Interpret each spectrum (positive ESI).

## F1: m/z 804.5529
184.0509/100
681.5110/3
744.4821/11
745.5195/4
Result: Best ion formula, uncertain: C46H79NO8P+. A better scan would help confirm this. Retention 16.4 min.

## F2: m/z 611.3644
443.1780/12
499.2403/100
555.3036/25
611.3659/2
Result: Best ion formula, uncertain: C40H52O3P+. Class: Benzene and substituted derivatives. (p = 0.66). Retention 16.5 min.
Chance of each structure for C40H51O3P [M+H]+: 0.10 CC(C)(C)c1ccc(OP(Oc2ccc(-c3ccccc3)cc2)Oc2ccc(C(C)(C)C)cc2C(C)(C)C)c(C(C)(C)C)c1 (in silico); 0.90 not listed
Assigned peaks: 611.3659 precursor; 555.3036 C36H44O3P+; 499.2403 C32H36O3P+; 443.1780 C28H28O3P+

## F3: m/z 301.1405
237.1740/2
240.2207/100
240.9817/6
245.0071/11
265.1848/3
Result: Best ion formula, uncertain: C16H22NaO4+. A better scan would help confirm this. Much of the strong signal is not assigned to this ion. Retention 16.6 min.

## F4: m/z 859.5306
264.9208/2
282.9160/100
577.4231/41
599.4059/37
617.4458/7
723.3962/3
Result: Composition C43H81NaO13P+; not identified further. A better scan would help confirm this. Much of the strong signal is not assigned to this ion. Retention 16.7 min.

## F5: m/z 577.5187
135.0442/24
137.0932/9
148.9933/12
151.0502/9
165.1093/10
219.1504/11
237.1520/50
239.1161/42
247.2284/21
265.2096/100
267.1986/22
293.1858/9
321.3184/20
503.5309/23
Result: Composition C37H69O4+; not identified further. A better scan would help confirm this. Much of the strong signal is not assigned to this ion. Retention 16.7 min.

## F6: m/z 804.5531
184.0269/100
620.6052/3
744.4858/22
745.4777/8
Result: Composition C46H79NO8P+; not identified further. A better scan would help confirm this. Retention 16.7 min.

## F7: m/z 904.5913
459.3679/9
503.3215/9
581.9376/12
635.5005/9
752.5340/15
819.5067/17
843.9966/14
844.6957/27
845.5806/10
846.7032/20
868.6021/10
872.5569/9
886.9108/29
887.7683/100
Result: Best ion formula, uncertain: C47H87NO13P+. Much of the strong signal is not assigned to this ion. Retention 16.9 min.

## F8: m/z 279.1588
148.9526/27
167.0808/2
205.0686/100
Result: Composition C16H23O4+; not identified further. A better scan would help confirm this. Much of the strong signal is not assigned to this ion. Retention 16.9 min.

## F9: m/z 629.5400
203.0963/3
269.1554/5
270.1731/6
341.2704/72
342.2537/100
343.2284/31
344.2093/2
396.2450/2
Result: Best ion formula, uncertain: C41H71O4+. Class: Glycerolipids. The selected precursor is its M+2 isotope peak. (p = 0.88). Retention 17.0 min.

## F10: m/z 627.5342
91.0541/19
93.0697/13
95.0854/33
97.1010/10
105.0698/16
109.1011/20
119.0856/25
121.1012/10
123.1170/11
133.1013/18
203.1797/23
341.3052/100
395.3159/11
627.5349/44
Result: Best ion formula, uncertain: C41H71O4+. Retention 17.0 min.
Assigned peaks: 627.5349 precursor; 395.3159 C24H43O4+; 341.3052 C21H41O3+; 203.1797 C15H23+; 133.1013 C10H13+; 123.1170 C9H15+; 121.1012 C9H13+; 119.0856 C9H11+; 109.1011 C8H13+; 105.0698 C8H9+; 97.1010 C7H13+; 95.0854 C7H11+; 93.0697 C7H9+; 91.0541 C7H7+

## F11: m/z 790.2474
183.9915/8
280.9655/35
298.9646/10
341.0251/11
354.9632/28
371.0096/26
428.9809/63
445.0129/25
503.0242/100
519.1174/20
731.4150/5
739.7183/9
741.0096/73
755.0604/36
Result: Reads as siloxane background ion. A better scan would help confirm this. (p = 0.93). Retention 17.1 min.

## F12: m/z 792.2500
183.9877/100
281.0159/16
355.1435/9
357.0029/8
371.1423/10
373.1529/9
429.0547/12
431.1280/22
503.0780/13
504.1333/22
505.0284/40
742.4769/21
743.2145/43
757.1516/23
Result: Reads as siloxane background ion. A better scan would help confirm this. (p = 0.93). Retention 17.2 min.

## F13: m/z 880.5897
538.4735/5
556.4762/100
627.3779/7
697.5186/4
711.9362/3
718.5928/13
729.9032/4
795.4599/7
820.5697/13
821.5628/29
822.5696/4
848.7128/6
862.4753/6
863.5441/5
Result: Best ion formula, uncertain: C45H87NO13P+. A better scan would help confirm this. Retention 17.2 min.

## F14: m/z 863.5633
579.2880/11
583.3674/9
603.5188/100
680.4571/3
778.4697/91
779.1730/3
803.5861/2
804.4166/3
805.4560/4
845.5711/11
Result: Best ion formula, uncertain: C45H84O13P+. A better scan would help confirm this. Retention 17.2 min.

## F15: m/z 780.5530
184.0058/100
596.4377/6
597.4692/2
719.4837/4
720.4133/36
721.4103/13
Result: Composition C44H79NO8P+; not identified further. A better scan would help confirm this. Retention 17.2 min.

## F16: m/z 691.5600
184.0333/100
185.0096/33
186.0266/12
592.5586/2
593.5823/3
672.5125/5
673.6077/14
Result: Reads as inorganic or metal-containing ion. A better scan would help confirm this. (p = 0.60). Retention 17.2 min.

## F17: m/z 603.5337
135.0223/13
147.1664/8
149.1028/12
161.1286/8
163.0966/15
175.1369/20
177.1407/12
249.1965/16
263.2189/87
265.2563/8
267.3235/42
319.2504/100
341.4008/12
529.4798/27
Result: Best ion formula, uncertain: C39H71O4+. Much of the strong signal is not assigned to this ion. Retention 17.3 min.

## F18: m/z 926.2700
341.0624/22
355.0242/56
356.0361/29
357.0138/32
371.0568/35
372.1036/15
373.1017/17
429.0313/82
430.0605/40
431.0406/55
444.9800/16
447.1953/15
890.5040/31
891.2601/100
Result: Reads as siloxane background ion. A better scan would help confirm this. (p = 0.91). Retention 17.5 min.

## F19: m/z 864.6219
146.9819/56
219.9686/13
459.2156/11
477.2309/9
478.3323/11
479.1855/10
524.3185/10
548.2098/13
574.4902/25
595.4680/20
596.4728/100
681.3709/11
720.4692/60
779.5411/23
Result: Best ion formula, uncertain: C46H90NO11S+. A better scan would help confirm this. (p = 0.74). Retention 17.5 min.
Assigned peaks: 720.4692 C37H70NO10S+; 477.2309 C22H37O11+

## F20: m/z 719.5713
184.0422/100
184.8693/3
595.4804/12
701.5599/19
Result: Best ion formula, uncertain: C39H80N2O7P+. A better scan would help confirm this. Retention 17.6 min.

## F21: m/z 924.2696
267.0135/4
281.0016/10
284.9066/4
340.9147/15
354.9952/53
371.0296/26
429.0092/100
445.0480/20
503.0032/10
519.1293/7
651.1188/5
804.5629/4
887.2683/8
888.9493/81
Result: Reads as siloxane background ion. A better scan would help confirm this. (p = 0.93). Retention 17.6 min.

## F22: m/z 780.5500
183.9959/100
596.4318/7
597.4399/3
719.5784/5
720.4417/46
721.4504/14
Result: Best ion formula, uncertain: C44H79NO8P+. A better scan would help confirm this. Retention 17.7 min.

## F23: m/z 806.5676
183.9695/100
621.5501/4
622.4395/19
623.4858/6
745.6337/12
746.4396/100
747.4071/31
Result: Best ion formula, uncertain: C46H81NO8P+. A better scan would help confirm this. Much of the strong signal is not assigned to this ion. Retention 17.9 min.

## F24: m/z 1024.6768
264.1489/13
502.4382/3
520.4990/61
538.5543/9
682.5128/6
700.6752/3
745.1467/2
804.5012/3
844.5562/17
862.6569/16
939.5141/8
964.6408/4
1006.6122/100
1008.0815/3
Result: Best ion formula, uncertain: C52H98NO18+. A better scan would help confirm this. Much of the strong signal is not assigned to this ion. Retention 17.9 min.

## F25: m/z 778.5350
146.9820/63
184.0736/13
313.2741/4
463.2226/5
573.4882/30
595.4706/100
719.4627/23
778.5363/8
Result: Best ion formula, uncertain: C42H78NNaO8P+. (p = 0.51). Retention 18.0 min.
Assigned peaks: 778.5363 precursor; 719.4627 C39H69NaO8P+; 463.2226 C23H37NaO6P+; 313.2741 C19H37O3+; 146.9820 C2H5NaO4P+

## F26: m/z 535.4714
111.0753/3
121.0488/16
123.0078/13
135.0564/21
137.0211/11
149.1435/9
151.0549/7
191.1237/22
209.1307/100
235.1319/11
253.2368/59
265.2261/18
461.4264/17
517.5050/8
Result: Composition C34H63O4+; not identified further. A better scan would help confirm this. Retention 18.1 min.

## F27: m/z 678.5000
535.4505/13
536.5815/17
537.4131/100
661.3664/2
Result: Reads as inorganic or metal-containing ion. A better scan would help confirm this. (p = 0.78). Retention 18.2 min.

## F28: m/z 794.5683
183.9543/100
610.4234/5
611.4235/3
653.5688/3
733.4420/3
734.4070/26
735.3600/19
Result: Best ion formula, uncertain: C45H81NO8P+. Retention 18.2 min.

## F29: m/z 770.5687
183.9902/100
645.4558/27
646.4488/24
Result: Best ion formula, uncertain: C43H81NO8P+. A better scan would help confirm this. Retention 18.2 min.

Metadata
Acquired on: LTQ Velos ETD
Run type: pooled QC
Method: LC-MS/MS lipidomics positive mode
Dataset: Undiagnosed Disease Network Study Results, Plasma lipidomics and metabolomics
